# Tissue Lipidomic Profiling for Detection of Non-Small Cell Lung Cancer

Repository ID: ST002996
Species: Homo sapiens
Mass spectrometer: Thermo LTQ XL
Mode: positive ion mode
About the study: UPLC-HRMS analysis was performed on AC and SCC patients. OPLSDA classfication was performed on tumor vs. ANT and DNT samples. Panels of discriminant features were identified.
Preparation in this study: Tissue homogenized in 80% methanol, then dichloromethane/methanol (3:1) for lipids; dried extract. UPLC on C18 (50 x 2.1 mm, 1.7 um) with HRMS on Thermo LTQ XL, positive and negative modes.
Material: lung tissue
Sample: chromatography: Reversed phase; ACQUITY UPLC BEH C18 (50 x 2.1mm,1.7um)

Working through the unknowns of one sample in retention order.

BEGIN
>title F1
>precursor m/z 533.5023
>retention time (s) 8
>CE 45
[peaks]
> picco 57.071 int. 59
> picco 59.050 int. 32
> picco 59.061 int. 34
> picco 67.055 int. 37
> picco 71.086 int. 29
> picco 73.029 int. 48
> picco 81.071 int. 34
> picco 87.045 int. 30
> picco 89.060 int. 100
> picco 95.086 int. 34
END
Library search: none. No confident formula. Small ions: 95.086 C7H11+, 89.060 C4H9O2+. Possible markers: 89.060 (polyethylene glycol unit).

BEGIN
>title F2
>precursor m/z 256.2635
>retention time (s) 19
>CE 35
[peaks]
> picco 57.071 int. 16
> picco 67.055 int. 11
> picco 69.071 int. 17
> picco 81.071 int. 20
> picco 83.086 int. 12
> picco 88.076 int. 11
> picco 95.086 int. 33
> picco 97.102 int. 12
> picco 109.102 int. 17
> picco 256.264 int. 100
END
Likely formula C16H33NO ([M+H]+, ion C16H34NO+).
Assigned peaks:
  67.055 C5H7+ loss of C11H27NO
  69.071 C5H9+ loss of C11H25NO
  81.071 C6H9+ loss of C10H25NO
  83.086 C6H11+ loss of C10H23NO
  88.076 C4H10NO+ loss of C12H24
  95.086 C7H11+ loss of C9H23NO
  97.102 C7H13+ loss of C9H21NO
  109.102 C8H13+ loss of C8H21NO
  256.264 C16H34NO+ precursor

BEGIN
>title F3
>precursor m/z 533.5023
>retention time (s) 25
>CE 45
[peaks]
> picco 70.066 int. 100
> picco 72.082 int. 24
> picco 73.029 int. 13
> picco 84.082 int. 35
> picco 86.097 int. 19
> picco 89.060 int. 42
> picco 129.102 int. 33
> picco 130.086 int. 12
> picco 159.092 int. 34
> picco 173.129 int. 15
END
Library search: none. No confident formula. Small ions: 173.129 C8H17N2O2+, 159.092 C10H11N2+, 130.086 C6H12NO2+, 129.102 C6H13N2O+. Possible markers: 159.092 (tryptophan immonium).

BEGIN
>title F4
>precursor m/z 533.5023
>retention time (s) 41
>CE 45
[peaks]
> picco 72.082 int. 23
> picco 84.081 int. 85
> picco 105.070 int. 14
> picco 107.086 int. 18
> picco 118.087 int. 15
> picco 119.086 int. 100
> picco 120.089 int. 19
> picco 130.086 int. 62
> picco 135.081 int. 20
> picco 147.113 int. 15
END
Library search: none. No confident formula. Small ions: 147.113 C6H15N2O2+, 135.081 C9H11O+, 130.086 C6H12NO2+, 119.086 C9H11+, 118.087 C5H12NO2+, 107.086 C8H11+, 105.070 C8H9+.

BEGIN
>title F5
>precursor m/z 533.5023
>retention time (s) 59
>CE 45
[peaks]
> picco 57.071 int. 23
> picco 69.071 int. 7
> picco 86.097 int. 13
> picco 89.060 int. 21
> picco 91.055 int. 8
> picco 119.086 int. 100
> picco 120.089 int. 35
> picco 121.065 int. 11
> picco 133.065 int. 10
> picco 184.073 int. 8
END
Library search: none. Ranked ion formulas (unconfirmed): C34H65N2O2+ (score 0.47, explains 59%). Small ions: 121.065 C8H9O+, 119.086 C9H11+, 91.055 C7H7+, 89.060 C4H9O2+. Possible markers: 89.060 (polyethylene glycol unit).

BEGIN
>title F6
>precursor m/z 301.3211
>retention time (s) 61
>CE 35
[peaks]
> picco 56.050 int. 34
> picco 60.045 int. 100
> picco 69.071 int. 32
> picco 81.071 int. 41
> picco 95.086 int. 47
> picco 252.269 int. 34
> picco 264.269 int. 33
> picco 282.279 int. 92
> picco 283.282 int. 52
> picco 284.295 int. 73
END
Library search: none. No confident formula. Neutral losses: NH3 to 284.295.

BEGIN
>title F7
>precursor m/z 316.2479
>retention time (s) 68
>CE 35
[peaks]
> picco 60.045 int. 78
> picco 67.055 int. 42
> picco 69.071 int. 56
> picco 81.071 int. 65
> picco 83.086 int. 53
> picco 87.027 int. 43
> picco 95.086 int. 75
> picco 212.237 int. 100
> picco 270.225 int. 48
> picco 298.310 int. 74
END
Best ion formula, uncertain: C17H34NO4+.
Assigned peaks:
  67.055 C5H7+
  69.071 C5H9+
  81.071 C6H9+
  83.086 C6H11+
  95.086 C7H11+
  212.237 C14H30N+ loss of C3H4O4

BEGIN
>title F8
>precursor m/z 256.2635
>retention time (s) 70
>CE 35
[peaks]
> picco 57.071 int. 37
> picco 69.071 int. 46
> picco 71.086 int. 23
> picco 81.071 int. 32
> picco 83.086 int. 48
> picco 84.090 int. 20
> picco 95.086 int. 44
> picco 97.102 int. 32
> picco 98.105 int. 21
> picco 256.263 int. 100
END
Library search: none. No confident formula. Small ions: 97.102 C7H13+. The spectrum may be mixed.

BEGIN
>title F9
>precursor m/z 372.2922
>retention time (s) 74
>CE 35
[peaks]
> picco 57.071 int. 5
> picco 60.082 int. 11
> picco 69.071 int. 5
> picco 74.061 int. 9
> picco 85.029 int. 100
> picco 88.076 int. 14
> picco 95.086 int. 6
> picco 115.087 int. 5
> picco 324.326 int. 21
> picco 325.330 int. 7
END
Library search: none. No confident formula. Small ions: 115.087 C5H11N2O+, 95.086 C7H11+.

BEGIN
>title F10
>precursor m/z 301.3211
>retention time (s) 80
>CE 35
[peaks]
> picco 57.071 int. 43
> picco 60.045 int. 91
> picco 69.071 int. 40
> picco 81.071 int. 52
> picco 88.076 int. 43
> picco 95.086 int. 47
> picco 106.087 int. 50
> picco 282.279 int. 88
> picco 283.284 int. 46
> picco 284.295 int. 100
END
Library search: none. No confident formula. Neutral losses: NH3 to 284.295. Small ions: 95.086 C7H11+.

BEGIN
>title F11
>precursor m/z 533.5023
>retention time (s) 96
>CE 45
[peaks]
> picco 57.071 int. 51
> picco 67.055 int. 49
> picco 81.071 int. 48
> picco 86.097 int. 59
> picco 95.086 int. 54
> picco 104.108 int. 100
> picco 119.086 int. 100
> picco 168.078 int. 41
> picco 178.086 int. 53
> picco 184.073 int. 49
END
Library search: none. No confident formula. Small ions: 119.086 C9H11+, 104.108 C5H14NO+. Possible markers: 104.108 (choline).

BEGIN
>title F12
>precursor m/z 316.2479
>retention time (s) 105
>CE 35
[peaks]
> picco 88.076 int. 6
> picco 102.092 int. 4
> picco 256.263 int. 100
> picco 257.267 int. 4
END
Best ion formula, uncertain: C17H34NO4+.
Assigned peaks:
  88.076 C4H10NO+
  102.092 C5H12NO+

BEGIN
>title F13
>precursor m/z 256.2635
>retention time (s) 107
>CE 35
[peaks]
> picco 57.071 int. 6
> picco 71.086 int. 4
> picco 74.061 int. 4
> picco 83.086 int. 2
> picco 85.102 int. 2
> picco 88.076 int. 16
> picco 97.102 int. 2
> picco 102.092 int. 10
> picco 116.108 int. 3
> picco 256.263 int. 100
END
Likely Palmitamide, CCCCCCCCCCCCCCCC(N)=O or a close isomer (C16H33NO, [M+H]+).
Chance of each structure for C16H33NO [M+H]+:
  Palmitamide, CCCCCCCCCCCCCCCC(N)=O: 88%
  something else: 12%
Assigned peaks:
  74.061 C3H8NO+ loss of C13H26
  83.086 C6H11+ loss of C10H23NO
  85.102 C6H13+ loss of C10H21NO
  88.076 C4H10NO+ loss of C12H24
  97.102 C7H13+ loss of C9H21NO
  102.092 C5H12NO+ loss of C11H22
  116.108 C6H14NO+ loss of C10H20
  256.263 C16H34NO+ precursor

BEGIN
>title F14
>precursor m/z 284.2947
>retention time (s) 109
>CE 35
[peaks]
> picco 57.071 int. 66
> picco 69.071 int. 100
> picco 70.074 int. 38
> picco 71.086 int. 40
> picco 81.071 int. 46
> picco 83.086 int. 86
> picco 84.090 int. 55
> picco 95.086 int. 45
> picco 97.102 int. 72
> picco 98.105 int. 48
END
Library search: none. No confident formula. Small ions: 97.102 C7H13+. The spectrum may be mixed.

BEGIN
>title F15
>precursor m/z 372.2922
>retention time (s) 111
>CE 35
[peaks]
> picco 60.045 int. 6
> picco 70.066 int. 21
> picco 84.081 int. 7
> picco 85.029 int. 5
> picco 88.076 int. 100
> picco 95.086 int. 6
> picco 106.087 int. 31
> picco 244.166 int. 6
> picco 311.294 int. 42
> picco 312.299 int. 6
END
Best ion formula, uncertain: C21H42NO2S+. The call may need more than this one scan.
Chance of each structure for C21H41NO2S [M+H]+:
  CCCCCCCCCCCCCCCCCC1NC(C(=O)O)CS1 (in silico): 10%
  something else: 90%
Assigned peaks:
  70.066 C4H8N+
  84.081 C5H10N+
  85.029 C4H5O2+
  88.076 C4H10NO+
  95.086 C7H11+
  106.087 C4H12NO2+
  311.294 C20H39O2+ loss of CH3NS

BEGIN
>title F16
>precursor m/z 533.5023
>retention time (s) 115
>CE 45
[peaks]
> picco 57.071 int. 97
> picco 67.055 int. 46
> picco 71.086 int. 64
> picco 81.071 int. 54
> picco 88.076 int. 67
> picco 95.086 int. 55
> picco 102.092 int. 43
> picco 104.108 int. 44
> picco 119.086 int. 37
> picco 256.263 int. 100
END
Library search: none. No confident formula. Small ions: 119.086 C9H11+, 104.108 C5H14NO+, 102.092 C5H12NO+, 95.086 C7H11+. Possible markers: 104.108 (choline).

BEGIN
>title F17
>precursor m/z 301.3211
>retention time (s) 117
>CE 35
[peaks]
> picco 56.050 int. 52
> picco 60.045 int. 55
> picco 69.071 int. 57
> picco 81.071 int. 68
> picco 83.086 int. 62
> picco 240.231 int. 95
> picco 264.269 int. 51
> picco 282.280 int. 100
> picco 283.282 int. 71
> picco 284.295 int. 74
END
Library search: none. Ranked ion formulas (unconfirmed): C18H41N2O+ (score 0.68, explains 39%). If right, neutral C18H40N2O, [M+H]+. Under C18H41N2O+: peaks explained: 284.295 C18H38NO+, 83.086 C6H11+, 81.071 C6H9+, 69.071 C5H9+, 60.045 C2H6NO+, 56.050 C3H6N+. Neutral losses: NH3 to 284.295.

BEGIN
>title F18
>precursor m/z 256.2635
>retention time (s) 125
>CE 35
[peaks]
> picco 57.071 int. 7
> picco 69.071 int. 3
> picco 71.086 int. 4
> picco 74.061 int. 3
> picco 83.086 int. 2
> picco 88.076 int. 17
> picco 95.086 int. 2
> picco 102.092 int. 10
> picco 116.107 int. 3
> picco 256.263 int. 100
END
Likely Palmitamide, CCCCCCCCCCCCCCCC(N)=O or a close isomer (C16H33NO, [M+H]+). Class: Fatty Acyls.
Chance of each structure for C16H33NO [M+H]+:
  Palmitamide, CCCCCCCCCCCCCCCC(N)=O: 88%
  something else: 12%
Assigned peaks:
  69.071 C5H9+ loss of C11H25NO
  71.086 C5H11+ loss of C11H23NO
  74.061 C3H8NO+ loss of C13H26
  83.086 C6H11+ loss of C10H23NO
  88.076 C4H10NO+ loss of C12H24
  95.086 C7H11+ loss of C9H23NO
  102.092 C5H12NO+ loss of C11H22
  116.107 C6H14NO+ loss of C10H20
  256.263 C16H34NO+ precursor

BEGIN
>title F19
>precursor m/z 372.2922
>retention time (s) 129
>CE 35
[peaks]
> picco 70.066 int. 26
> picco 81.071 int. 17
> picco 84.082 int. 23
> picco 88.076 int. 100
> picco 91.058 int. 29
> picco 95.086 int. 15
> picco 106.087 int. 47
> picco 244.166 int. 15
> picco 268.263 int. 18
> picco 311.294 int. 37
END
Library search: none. No confident formula. Small ions: 106.087 C4H12NO2+.

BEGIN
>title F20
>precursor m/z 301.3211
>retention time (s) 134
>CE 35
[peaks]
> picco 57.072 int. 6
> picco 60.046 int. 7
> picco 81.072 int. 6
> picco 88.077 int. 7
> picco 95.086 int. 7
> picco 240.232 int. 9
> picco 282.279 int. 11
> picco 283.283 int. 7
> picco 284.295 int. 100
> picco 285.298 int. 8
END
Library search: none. No confident formula. Neutral losses: NH3 to 284.295. Small ions: 95.086 C7H11+.

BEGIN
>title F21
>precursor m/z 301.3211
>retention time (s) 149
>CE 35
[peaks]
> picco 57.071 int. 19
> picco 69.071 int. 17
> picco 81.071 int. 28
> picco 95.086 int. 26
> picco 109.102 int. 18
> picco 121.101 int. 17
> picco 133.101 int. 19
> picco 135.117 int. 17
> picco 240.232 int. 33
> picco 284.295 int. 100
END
Likely formula C18H37NO ([M+NH4]+, ion C18H41N2O+).
Assigned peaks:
  69.071 C5H9+
  81.071 C6H9+
  95.086 C7H11+
  109.102 C8H13+ loss of C10H28N2O
  121.101 C9H13+ loss of C9H28N2O
  135.117 C10H15+ loss of C8H26N2O
  284.295 C18H38NO+ loss of NH3

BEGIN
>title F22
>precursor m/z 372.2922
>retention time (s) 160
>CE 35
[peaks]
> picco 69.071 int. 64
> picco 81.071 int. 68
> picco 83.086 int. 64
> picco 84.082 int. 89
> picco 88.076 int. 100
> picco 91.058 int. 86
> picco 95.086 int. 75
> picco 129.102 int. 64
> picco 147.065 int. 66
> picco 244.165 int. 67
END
Best ion formula, uncertain: C21H42NO2S+. The call may need more than this one scan. The spectrum may be mixed.
Chance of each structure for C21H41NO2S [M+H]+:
  CCCCCCCCCCCCCCCCCC1NC(C(=O)O)CS1 (in silico): 11%
  something else: 89%
Assigned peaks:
  69.071 C5H9+
  81.071 C6H9+
  83.086 C6H11+
  84.082 C5H10N+
  88.076 C4H10NO+
  91.058 C4H11S+
  95.086 C7H11+

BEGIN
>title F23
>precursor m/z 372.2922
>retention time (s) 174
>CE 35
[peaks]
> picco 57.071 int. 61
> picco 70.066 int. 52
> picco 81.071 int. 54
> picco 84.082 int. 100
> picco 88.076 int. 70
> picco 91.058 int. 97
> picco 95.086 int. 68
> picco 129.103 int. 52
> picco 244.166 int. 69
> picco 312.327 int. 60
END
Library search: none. No confident formula. Small ions: 129.103 C6H13N2O+, 95.086 C7H11+.

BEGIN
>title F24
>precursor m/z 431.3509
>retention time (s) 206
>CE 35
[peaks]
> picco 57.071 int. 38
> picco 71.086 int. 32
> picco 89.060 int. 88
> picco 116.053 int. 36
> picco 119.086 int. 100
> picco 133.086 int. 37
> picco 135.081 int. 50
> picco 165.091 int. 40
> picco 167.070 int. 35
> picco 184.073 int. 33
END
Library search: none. No confident formula. Small ions: 165.091 C10H13O2+, 135.081 C9H11O+, 133.086 C6H13O3+, 119.086 C9H11+. Possible markers: 133.086 (polyethylene glycol unit).

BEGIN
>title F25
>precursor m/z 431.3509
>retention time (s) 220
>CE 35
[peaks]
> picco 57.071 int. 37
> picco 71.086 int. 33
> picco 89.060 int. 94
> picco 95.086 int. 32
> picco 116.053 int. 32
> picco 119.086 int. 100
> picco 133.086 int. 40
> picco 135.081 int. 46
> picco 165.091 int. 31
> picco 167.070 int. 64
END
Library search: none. No confident formula. Small ions: 165.091 C10H13O2+, 135.081 C9H11O+, 133.086 C6H13O3+, 119.086 C9H11+, 95.086 C7H11+. Possible markers: 133.086 (polyethylene glycol unit).

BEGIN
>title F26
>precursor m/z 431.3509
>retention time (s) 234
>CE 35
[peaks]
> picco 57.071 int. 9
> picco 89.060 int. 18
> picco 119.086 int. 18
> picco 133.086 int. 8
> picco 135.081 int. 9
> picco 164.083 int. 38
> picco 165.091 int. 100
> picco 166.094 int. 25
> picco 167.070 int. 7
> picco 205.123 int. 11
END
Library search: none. Ranked ion formulas (unconfirmed): C28H47O3+ (score 0.70, explains 68%). Under C28H47O3+: fragment formulas: 205.123 C13H17O2+, 167.070 C9H11O3+, 165.091 C10H13O2+, 135.081 C9H11O+, 119.086 C9H11+.

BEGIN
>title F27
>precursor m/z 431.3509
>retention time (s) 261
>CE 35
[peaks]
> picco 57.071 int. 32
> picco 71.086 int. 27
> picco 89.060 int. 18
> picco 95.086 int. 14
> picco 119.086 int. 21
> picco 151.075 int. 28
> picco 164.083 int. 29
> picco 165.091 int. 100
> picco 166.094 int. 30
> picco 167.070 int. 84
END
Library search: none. No confident formula. Small ions: 165.091 C10H13O2+, 151.075 C9H11O2+, 119.086 C9H11+, 95.086 C7H11+.

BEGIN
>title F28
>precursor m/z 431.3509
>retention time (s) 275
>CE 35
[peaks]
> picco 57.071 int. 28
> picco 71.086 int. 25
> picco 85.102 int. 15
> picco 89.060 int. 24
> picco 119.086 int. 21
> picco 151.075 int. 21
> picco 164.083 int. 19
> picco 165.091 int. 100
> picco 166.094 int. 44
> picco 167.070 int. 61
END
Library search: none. No confident formula. Small ions: 119.086 C9H11+.

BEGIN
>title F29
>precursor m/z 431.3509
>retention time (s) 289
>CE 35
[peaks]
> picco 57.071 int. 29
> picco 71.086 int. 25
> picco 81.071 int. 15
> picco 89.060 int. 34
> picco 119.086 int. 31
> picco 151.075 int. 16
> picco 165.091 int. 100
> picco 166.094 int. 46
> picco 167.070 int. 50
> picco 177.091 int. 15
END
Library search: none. No confident formula. Small ions: 165.091 C10H13O2+, 151.075 C9H11O2+, 119.086 C9H11+.

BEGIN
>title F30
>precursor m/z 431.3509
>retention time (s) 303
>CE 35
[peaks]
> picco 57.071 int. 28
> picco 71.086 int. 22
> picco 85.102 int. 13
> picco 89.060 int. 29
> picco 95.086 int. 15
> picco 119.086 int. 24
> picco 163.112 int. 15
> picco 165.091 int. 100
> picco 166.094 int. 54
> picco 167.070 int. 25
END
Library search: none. No confident formula. Small ions: 167.070 C9H11O3+, 165.091 C10H13O2+, 163.112 C11H15O+, 119.086 C9H11+, 95.086 C7H11+.
